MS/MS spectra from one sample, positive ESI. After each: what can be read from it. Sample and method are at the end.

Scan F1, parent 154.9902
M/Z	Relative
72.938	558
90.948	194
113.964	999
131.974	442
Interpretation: Likely inorganic or metal-containing ion. Confidence 0.80. Eluted at 4.4 min.

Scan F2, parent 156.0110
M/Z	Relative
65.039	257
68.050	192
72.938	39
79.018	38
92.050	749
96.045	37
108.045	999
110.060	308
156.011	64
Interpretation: [M+H-H2O]+ of C6H7NO3S, probably Sulfanilic acid, Nc1ccc(S(=O)(=O)O)cc1. Class: Benzene and substituted derivatives. Confidence 0.86. Eluted at 2.3 min.
Possible structures for C6H7NO3S [M+H-H2O]+ (probability): Sulfanilic acid, Nc1ccc(S(=O)(=O)O)cc1: 0.86 | none of these: 0.14
Peak assignments: 156.011 C6H6NO2S+ precursor | 108.045 C6H6NO+ (loss of OS) | 92.050 C6H6N+ (loss of O2S) | 68.050 C4H6N+ (loss of C2O2S) | 65.039 C5H5+ (loss of CHNO2S)

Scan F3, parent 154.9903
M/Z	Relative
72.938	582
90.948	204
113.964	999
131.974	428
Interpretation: Likely inorganic or metal-containing ion. Confidence 0.80. Eluted at 3.0 min.

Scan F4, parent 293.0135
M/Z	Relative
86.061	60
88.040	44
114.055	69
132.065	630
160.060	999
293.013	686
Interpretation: [M+Na]+ of C9H10N4O2S2, probably sulfamethizole, Cc1nnc(NS(=O)(=O)c2ccc(N)cc2)s1. Class: Benzene and substituted derivatives. Another ion of the same compound would help confirm this. Confidence 0.87. Eluted at 2.3 min.
Peak assignments: 293.013 C9H10N4NaO2S2+ precursor | 160.060 C7H9N2NaO+• | 114.055 C5H8NO2+ | 88.040 C3H6NO2+ | 86.061 C4H8NO+

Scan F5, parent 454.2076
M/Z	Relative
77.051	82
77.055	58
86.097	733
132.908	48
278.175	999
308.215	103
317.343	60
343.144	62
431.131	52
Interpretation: Ion formula probably C22H32NO9+. Confidence 0.50. Eluted at 3.2 min.
Peak assignments: 278.175 C16H24NO3+ | 86.097 C5H12N+

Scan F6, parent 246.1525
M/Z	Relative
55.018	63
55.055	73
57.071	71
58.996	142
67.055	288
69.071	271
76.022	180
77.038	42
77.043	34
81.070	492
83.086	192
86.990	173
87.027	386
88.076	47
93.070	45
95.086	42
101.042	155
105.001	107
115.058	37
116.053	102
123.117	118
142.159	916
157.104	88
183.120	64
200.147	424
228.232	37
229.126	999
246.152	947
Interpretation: [M+H]+ of C12H23NO2S, probably 2-octyl-1,3-thiazolidine-4-carboxylic acid, CCCCCCCCC1NC(C(=O)O)CS1. Class: Carboxylic acids and derivatives. Confidence 0.70. Eluted at 3.8 min.
Possible structures for C12H23NO2S [M+H]+ (probability): 2-octyl-1,3-thiazolidine-4-carboxylic acid, CCCCCCCCC1NC(C(=O)O)CS1: 0.70 | none of these: 0.30
Peak assignments: 246.152 C12H24NO2S+ precursor | 229.126 C12H21O2S+ (loss of NH3) | 200.147 C11H22NS+ (loss of CH2O2) | 183.120 C11H19S+ (loss of CH5NO2) | 157.104 C9H17S+ (loss of C3H7NO2) | 142.159 C9H20N+ | 123.117 C9H15+ | 116.053 C5H10NS+ | 105.001 C3H5O2S+ | 101.042 C5H9S+ | 95.086 C7H11+ | 93.070 C7H9+ | 88.076 C4H10NO+ | 87.027 C4H7S+ | 86.990 C3H3OS+ | 83.086 C6H11+ | 81.070 C6H9+ | 77.038 C6H5+ | 76.022 C2H6NS+ | 69.071 C5H9+ | 67.055 C5H7+ | 58.996 C2H3S+ | 57.071 C4H9+ | 55.055 C4H7+ | 55.018 C3H3O+

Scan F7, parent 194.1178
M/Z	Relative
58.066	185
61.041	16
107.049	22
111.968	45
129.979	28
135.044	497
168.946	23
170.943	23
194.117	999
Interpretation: Tentatively (4-carboxyphenyl)methyl-trimethylazanium, C[N+](C)(C)Cc1ccc(C(=O)O)cc1 (C11H16NO2, [M]+). Confidence 0.58. Eluted at 4.3 min.
Possible structures for C11H16NO2 [M]+ (probability): (4-carboxyphenyl)methyl-trimethylazanium, C[N+](C)(C)Cc1ccc(C(=O)O)cc1: 0.58 | (3-carboxyphenyl)methyl-trimethylazanium, C[N+](C)(C)Cc1cccc(C(=O)O)c1: 0.06 | none of these: 0.36
Peak assignments: 194.117 C11H16NO2+ precursor | 135.044 C8H7O2+ (loss of C3H9N) | 107.049 C7H7O+ (loss of C4H9NO) | 58.066 C3H8N+

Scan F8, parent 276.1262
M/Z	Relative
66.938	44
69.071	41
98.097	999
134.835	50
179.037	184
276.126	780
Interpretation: Likely formula C15H18ClN3 ([M+H]+, ion C15H19ClN3+). Confidence 0.84. Eluted at 2.2 min.
Possible structures for C15H18ClN3 [M+H]+ (probability): N-(azepan-4-yl)-7-chloroquinolin-4-amine, Clc1ccc2c(NC3CCCNCC3)ccnc2c1: 0.14 | 7-chloro-N-(4-methylpiperidin-4-yl)quinolin-4-amine, CC1(Nc2ccnc3cc(Cl)ccc23)CCNCC1: 0.04 | none of these: 0.82
Peak assignments: 276.126 C15H19ClN3+ precursor | 179.037 C9H8ClN2+ (loss of C6H11N) | 98.097 C6H12N+ | 69.071 C5H9+

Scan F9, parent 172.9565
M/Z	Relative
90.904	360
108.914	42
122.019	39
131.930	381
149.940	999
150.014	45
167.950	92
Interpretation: Likely inorganic or metal-containing ion. Confidence 0.80. Eluted at 4.5 min.

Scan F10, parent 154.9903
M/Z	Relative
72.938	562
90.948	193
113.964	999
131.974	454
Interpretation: Likely inorganic or metal-containing ion. Confidence 0.80. Eluted at 2.5 min.

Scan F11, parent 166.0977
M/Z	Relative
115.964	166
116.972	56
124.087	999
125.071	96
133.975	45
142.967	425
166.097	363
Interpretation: Likely formula C8H11N3O ([M+H]+, ion C8H12N3O+). Confidence 0.88. Eluted at 4.1 min.
Possible structures for C8H11N3O [M+H]+ (probability): N-(2,5-dimethylpyrimidin-4-yl)acetamide, CC(=O)Nc1nc(C)ncc1C (in silico): 0.08 | N-(4,6-dimethylpyrimidin-2-yl)acetamide, CC(=O)Nc1nc(C)cc(C)n1: 0.04 | none of these: 0.88
Peak assignments: 166.097 C8H12N3O+ precursor | 125.071 C6H9N2O+ (loss of C2H3N) | 124.087 C6H10N3+ (loss of C2H2O)

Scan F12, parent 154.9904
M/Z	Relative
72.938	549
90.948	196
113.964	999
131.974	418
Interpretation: Likely inorganic or metal-containing ion. Confidence 0.80. Eluted at 3.6 min.

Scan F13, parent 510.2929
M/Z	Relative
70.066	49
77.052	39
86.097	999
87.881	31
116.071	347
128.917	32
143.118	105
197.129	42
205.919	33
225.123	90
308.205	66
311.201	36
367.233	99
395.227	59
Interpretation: Likely formula C24H39N5O7 ([M+H]+, ion C24H40N5O7+). Confidence 0.82. Eluted at 3.1 min.
Peak assignments: 225.123 C11H17N2O3+ | 197.129 C10H17N2O2+ | 143.118 C7H15N2O+ | 116.071 C5H10NO2+ | 86.097 C5H12N+ | 70.066 C4H8N+

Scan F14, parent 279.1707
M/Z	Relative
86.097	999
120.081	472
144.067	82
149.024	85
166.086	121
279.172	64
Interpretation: Tentatively H-Leu-Phe-OH, CC(C)CC(N)C(=O)NC(Cc1ccccc1)C(=O)O or a related isomer (C15H22N2O3, [M+H]+). Class: Carboxylic acids and derivatives. Confidence 0.52. Eluted at 2.5 min.
Possible structures for C15H22N2O3 [M+H]+ (probability): H-Leu-Phe-OH, CC(C)CC(N)C(=O)NC(Cc1ccccc1)C(=O)O: 0.52 | H-Ile-Phe, CCC(C)C(N)C(=O)NC(Cc1ccccc1)C(=O)O: 0.06 | none of these: 0.42
Peak assignments: 279.172 C15H23N2O3+ precursor | 166.086 C9H12NO2+ | 149.024 C8H5O3+ | 120.081 C8H10N+ | 86.097 C5H12N+

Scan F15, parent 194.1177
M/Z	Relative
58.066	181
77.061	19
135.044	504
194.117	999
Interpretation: Tentatively (4-carboxyphenyl)methyl-trimethylazanium, C[N+](C)(C)Cc1ccc(C(=O)O)cc1 (C11H16NO2, [M]+). Confidence 0.57. Eluted at 2.0 min.
Possible structures for C11H16NO2 [M]+ (probability): (4-carboxyphenyl)methyl-trimethylazanium, C[N+](C)(C)Cc1ccc(C(=O)O)cc1: 0.57 | (3-carboxyphenyl)methyl-trimethylazanium, C[N+](C)(C)Cc1cccc(C(=O)O)c1: 0.06 | none of these: 0.37
Peak assignments: 194.117 C11H16NO2+ precursor | 135.044 C8H7O2+ (loss of C3H9N) | 58.066 C3H8N+

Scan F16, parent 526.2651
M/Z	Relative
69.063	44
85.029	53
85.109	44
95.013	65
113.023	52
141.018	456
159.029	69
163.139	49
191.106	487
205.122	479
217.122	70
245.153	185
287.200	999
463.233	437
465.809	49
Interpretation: Likely formula C26H36O10 ([M+NH4]+, ion C26H40NO10+). Class: Prenol lipids. Confidence 0.86. Eluted at 4.4 min.
Peak assignments: 463.233 C25H35O8+ (loss of CH5NO2) | 287.200 C19H27O2+ | 245.153 C16H21O2+ | 217.122 C14H17O2+ | 205.122 C13H17O2+ | 191.106 C12H15O2+ | 159.029 C6H7O5+ | 141.018 C6H5O4+ | 113.023 C5H5O3+ | 95.013 C5H3O2+ | 85.029 C4H5O2+

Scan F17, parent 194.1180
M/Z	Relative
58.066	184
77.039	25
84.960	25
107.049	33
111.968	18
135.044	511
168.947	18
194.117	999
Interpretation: Tentatively (4-carboxyphenyl)methyl-trimethylazanium, C[N+](C)(C)Cc1ccc(C(=O)O)cc1 (C11H16NO2, [M]+). Confidence 0.58. Eluted at 3.8 min.
Possible structures for C11H16NO2 [M]+ (probability): (4-carboxyphenyl)methyl-trimethylazanium, C[N+](C)(C)Cc1ccc(C(=O)O)cc1: 0.58 | (3-carboxyphenyl)methyl-trimethylazanium, C[N+](C)(C)Cc1cccc(C(=O)O)c1: 0.06 | none of these: 0.36
Peak assignments: 194.117 C11H16NO2+ precursor | 135.044 C8H7O2+ (loss of C3H9N) | 107.049 C7H7O+ (loss of C4H9NO) | 77.039 C6H5+ | 58.066 C3H8N+

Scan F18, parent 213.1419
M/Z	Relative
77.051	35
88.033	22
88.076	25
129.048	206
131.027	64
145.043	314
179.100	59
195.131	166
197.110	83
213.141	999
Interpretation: Mass differences fit H2O to 195.131. Eluted at 3.2 min.

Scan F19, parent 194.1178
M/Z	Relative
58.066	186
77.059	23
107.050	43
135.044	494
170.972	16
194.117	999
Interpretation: Tentatively (4-carboxyphenyl)methyl-trimethylazanium, C[N+](C)(C)Cc1ccc(C(=O)O)cc1 (C11H16NO2, [M]+). Confidence 0.58. Eluted at 2.7 min.
Possible structures for C11H16NO2 [M]+ (probability): (4-carboxyphenyl)methyl-trimethylazanium, C[N+](C)(C)Cc1ccc(C(=O)O)cc1: 0.58 | (3-carboxyphenyl)methyl-trimethylazanium, C[N+](C)(C)Cc1cccc(C(=O)O)c1: 0.06 | none of these: 0.36
Peak assignments: 194.117 C11H16NO2+ precursor | 135.044 C8H7O2+ (loss of C3H9N) | 107.050 C7H7O+ (loss of C4H9NO) | 58.066 C3H8N+

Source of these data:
Organism or sample type: Homo sapiens
Instrument: Q Exactive
Extract: methanol-water (1:1)
Method: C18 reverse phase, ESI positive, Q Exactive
Material: blood plasma
Treatment: anti-inflammatory diet
Clinical group: rheumatoid arthritis
Time: visit T2
Project: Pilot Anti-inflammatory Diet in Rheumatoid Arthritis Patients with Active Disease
Keywords: rheumatoid arthritis, diet
Accession: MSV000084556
